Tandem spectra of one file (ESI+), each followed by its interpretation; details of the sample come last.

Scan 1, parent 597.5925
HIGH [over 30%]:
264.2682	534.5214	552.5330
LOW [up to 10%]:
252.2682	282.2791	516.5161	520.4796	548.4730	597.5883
Probably Cer 37:1;O2, C37H73NO3, as [M+NH4]+. Estimated probability 0.81. Elutes at 7.1 min.
Peaks: 264.2682 = C18H34N+; 282.2791 = C18H36NO+; 516.5161 = C35H66NO+ (loss of C2H11NO2); 534.5214 = C35H68NO2+ (loss of C2H9NO); 552.5330 = C35H70NO3+ (loss of C2H7N); 597.5883 = C37H77N2O3+ (precursor)

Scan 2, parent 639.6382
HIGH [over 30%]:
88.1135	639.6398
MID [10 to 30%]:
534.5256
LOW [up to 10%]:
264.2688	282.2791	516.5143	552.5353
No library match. Ranked ion formulas (unconfirmed): C40H83N2O3+, score 0.44. Low-mass fragments fit 88.1135 C5H14N+. Elutes at 7.0 min.

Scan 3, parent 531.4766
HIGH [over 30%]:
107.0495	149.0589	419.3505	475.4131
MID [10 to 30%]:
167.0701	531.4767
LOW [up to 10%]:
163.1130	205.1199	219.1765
[M+H]+ of C35H62O3; probably Irganox 1076, CCCCCCCCCCCCCCCCCCOC(=O)CCc1cc(C(C)(C)C)c(O)c(C(C)(C)C)c1 or a near isomer. Likely class: Fatty Acyls. Estimated probability 0.77. Elutes at 8.2 min.
Chance of each structure for C35H62O3 [M+H]+: Irganox 1076, CCCCCCCCCCCCCCCCCCOC(=O)CCc1cc(C(C)(C)C)c(O)c(C(C)(C)C)c1 0.77; not listed 0.23
Peaks: 107.0495 = C7H7O+; 149.0589 = C9H9O2+; 163.1130 = C11H15O+; 167.0701 = C9H11O3+; 419.3505 = C27H47O3+; 475.4131 = C31H55O3+ (loss of C4H8); 531.4767 = C35H63O3+ (precursor)

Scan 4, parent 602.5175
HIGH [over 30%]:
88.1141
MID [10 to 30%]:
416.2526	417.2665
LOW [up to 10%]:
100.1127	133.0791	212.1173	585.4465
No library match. No confident formula. Low-mass fragments fit 100.1127 C6H14N+, 88.1141 C5H14N+. Elutes at 7.6 min.

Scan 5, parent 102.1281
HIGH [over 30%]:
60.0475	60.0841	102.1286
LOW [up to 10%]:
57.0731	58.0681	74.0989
Best ion formula, uncertain: C6H16N+. Elutes at 7.9 min.

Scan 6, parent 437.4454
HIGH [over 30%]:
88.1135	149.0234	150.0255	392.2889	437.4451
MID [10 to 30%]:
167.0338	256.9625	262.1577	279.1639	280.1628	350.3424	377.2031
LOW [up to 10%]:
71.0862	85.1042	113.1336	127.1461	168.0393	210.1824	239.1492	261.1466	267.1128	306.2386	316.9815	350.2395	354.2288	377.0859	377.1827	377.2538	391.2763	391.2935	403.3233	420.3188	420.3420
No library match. No confident formula. Low-mass fragments fit 113.1336 C8H17+, 88.1135 C5H14N+, 71.0862 C5H11+. Elutes at 7.5 min.

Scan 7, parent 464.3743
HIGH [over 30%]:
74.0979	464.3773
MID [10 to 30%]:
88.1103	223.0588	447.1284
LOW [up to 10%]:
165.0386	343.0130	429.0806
Best ion formula, uncertain: C28H50NO4+. Likely class: Steroids and steroid derivatives. Estimated probability 0.76. Elutes at 7.6 min.
Peaks: 74.0979 = C4H12N+; 88.1103 = C5H14N+; 464.3773 = C28H50NO4+ (precursor)

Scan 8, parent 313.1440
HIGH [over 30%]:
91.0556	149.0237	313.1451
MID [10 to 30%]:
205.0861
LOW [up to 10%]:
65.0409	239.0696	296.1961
[M+H]+ of C19H20O4; probably Benzyl butyl phthalate, CCCCOC(=O)c1ccccc1C(=O)OCc1ccccc1 or a near isomer. Likely class: Benzene and substituted derivatives. Estimated probability 0.81. Elutes at 7.5 min.
Chance of each structure for C19H20O4 [M+H]+: Benzyl butyl phthalate, CCCCOC(=O)c1ccccc1C(=O)OCc1ccccc1 0.45; not listed 0.55
Peaks: 91.0556 = C7H7+; 149.0237 = C8H5O3+; 205.0861 = C12H13O3+; 239.0696 = C15H11O3+ (loss of C4H10O); 313.1451 = C19H21O4+ (precursor)

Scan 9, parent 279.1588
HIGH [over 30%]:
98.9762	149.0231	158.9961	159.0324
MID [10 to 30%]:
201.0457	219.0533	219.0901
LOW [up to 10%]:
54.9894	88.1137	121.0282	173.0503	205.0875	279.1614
Probably not a sample metabolite as such: calcium adduct ion, CaC10H27N2O4+. Estimated probability 0.73. Elutes at 7.7 min.

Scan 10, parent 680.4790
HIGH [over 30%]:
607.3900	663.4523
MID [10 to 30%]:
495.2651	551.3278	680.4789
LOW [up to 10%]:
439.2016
[M+NH4]+ of C42H63O4P, probably Tris(2,4-di-tert-butylphenyl)phosphate, CC(C)(C)c1ccc(OP(=O)(Oc2ccc(C(C)(C)C)cc2C(C)(C)C)Oc2ccc(C(C)(C)C)cc2C(C)(C)C)c(C(C)(C)C)c1. Likely class: Organic phosphoric acids and derivatives. Estimated probability 0.73. Elutes at 7.6 min.
Chance of each structure for C42H63O4P [M+NH4]+: Tris(2,4-di-tert-butylphenyl)phosphate, CC(C)(C)c1ccc(OP(=O)(Oc2ccc(C(C)(C)C)cc2C(C)(C)C)Oc2ccc(C(C)(C)C)cc2C(C)(C)C)c(C(C)(C)C)c1 0.73; tris(3,5-ditert-butylphenyl) phosphate, CC(C)(C)c1cc(OP(=O)(Oc2cc(C(C)(C)C)cc(C(C)(C)C)c2)Oc2cc(C(C)(C)C)cc(C(C)(C)C)c2)cc(C(C)(C)C)c1 0.04; not listed 0.23
Peaks: 439.2016 = C26H32O4P+; 495.2651 = C30H40O4P+; 551.3278 = C34H48O4P+; 607.3900 = C38H56O4P+ (loss of C4H11N); 663.4523 = C42H64O4P+ (loss of NH3); 680.4789 = C42H67NO4P+ (precursor)

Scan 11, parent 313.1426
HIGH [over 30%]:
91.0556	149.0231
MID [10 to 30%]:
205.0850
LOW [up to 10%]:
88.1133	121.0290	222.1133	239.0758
[M+H]+ of C19H20O4; probably Benzyl butyl phthalate, CCCCOC(=O)c1ccccc1C(=O)OCc1ccccc1 or a near isomer. Estimated probability 0.81. Elutes at 7.0 min.
Chance of each structure for C19H20O4 [M+H]+: Benzyl butyl phthalate, CCCCOC(=O)c1ccccc1C(=O)OCc1ccccc1 0.45; not listed 0.55
Peaks: 91.0556 = C7H7+; 149.0231 = C8H5O3+; 205.0850 = C12H13O3+

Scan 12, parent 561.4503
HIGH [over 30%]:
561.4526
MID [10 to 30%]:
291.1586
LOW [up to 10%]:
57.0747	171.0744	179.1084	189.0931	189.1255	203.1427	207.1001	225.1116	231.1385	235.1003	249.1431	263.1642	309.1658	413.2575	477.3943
C35H61O5+; most likely C35H60O5 as [M+H]+. No structure assigned. Estimated probability 0.81. Elutes at 7.1 min.
Peaks: 179.1084 = C11H15O2+; 189.0931 = C12H13O2+; 189.1255 = C13H17O+; 203.1427 = C14H19O+; 207.1001 = C12H15O3+; 225.1116 = C12H17O4+; 231.1385 = C15H19O2+; 263.1642 = C16H23O3+; 291.1586 = C17H23O4+; 477.3943 = C30H53O4+ (loss of C5H8O); 561.4526 = C35H61O5+ (precursor)

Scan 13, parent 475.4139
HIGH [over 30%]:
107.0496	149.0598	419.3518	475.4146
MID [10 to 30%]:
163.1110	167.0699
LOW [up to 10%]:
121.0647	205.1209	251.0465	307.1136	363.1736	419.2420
[M+H]+ of C31H54O3; a weak lead is octadecyl 3-(3-tert-butyl-4-hydroxyphenyl)propanoate, CCCCCCCCCCCCCCCCCCOC(=O)CCc1ccc(O)c(C(C)(C)C)c1 or something close to it. Estimated probability 0.58. Elutes at 8.2 min.
Chance of each structure for C31H54O3 [M+H]+: octadecyl 3-(3-tert-butyl-4-hydroxyphenyl)propanoate, CCCCCCCCCCCCCCCCCCOC(=O)CCc1ccc(O)c(C(C)(C)C)c1 0.58; tetradecyl 3-(3,5-ditert-butyl-4-hydroxyphenyl)propanoate, CCCCCCCCCCCCCCOC(=O)CCc1cc(C(C)(C)C)c(O)c(C(C)(C)C)c1 0.06; octadecan-2-yl 3-(3-tert-butyl-4-hydroxyphenyl)propanoate, CCCCCCCCCCCCCCCCC(C)OC(=O)CCc1ccc(O)c(C(C)(C)C)c1 0.04; octadecyl 3-(2-tert-butyl-4-hydroxyphenyl)propanoate, CCCCCCCCCCCCCCCCCCOC(=O)CCc1ccc(O)cc1C(C)(C)C 0.04; not listed 0.28
Peaks: 107.0496 = C7H7O+; 149.0598 = C9H9O2+; 163.1110 = C11H15O+; 167.0699 = C9H11O3+; 205.1209 = C13H17O2+; 419.3518 = C27H47O3+ (loss of C4H8); 475.4146 = C31H55O3+ (precursor)

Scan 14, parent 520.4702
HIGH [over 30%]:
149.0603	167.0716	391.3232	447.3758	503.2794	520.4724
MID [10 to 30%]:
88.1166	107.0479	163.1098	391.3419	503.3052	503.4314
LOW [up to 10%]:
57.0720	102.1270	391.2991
Ion formula C33H62NO3+; adduct and structure open. Likely class: Fatty Acyls. A better scan would help confirm this. Estimated probability 0.93. Elutes at 7.6 min.
Peaks: 107.0479 = C7H7O+; 149.0603 = C9H9O2+; 167.0716 = C9H11O3+; 391.3232 = C25H43O3+; 520.4724 = C33H62NO3+ (precursor)

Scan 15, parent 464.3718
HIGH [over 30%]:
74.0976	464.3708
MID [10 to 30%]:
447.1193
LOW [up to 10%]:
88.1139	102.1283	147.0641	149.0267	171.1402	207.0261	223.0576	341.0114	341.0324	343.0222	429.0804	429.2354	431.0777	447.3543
Best ion formula, uncertain: C28H50NO4+. Likely class: Steroids and steroid derivatives. Estimated probability 0.76. Elutes at 7.9 min.
Peaks: 74.0976 = C4H12N+; 88.1139 = C5H14N+; 102.1283 = C6H16N+; 464.3708 = C28H50NO4+ (precursor)

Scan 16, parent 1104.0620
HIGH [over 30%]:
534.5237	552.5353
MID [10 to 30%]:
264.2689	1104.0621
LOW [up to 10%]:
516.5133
Best ion formula, uncertain: C70H139N2O6+. Much of the strong signal is not assigned to this ion. Elutes at 7.1 min.

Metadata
Organism or sample type: Rattus norvegicus
Sample: material: lipid standards; method: RP LC-QTOF
Data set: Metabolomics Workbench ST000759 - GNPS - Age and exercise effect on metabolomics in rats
